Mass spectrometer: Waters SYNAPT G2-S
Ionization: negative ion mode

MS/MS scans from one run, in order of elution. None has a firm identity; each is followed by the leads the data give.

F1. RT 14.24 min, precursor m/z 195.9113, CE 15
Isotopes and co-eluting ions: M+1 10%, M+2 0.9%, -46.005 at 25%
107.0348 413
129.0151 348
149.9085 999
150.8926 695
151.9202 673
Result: Ion formula probably C5HCl3NO-. A better scan would help confirm this.

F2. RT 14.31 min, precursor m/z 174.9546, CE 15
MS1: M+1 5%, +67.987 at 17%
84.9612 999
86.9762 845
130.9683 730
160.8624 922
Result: Likely inorganic or metal-containing ion. A better scan would help confirm this.

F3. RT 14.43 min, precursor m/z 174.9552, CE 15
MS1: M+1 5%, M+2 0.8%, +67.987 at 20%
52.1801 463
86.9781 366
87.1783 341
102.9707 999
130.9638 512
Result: Reads as calcium adduct ion (CaC4H2NO3Na-).

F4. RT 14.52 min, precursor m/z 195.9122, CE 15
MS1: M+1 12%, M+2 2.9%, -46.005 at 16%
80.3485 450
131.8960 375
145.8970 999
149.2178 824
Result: Ion formula probably C5HCl3NO-. A better scan would help confirm this. Some main peaks are unassigned, so the spectrum may be mixed.

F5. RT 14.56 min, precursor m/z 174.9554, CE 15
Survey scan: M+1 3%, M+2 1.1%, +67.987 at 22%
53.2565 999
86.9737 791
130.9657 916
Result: Likely inorganic or metal-containing ion. A better scan would help confirm this.

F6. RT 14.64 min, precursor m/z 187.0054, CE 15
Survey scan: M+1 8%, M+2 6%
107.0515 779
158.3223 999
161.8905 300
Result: The ion is C7H7O4S-. A better scan would help confirm this. Some main peaks are unassigned, so the spectrum may be mixed.

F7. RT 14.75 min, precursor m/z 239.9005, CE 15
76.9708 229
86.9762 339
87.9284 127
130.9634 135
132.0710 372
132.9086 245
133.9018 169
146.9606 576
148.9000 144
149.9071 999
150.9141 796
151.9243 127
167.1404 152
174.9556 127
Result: Likely inorganic or metal-containing ion. A better scan would help confirm this.

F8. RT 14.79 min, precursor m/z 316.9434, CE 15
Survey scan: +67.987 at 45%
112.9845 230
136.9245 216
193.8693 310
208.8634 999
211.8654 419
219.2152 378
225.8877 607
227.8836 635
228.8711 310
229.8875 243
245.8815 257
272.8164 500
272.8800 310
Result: Likely inorganic or metal-containing ion. A better scan would help confirm this.

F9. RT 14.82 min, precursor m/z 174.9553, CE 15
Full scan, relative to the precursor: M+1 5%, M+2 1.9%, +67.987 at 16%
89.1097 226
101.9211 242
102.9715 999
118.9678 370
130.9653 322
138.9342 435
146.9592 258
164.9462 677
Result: Precursor loses 2 H2O to 138.9342, CO2 to 130.9653. Formula: undetermined. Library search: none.
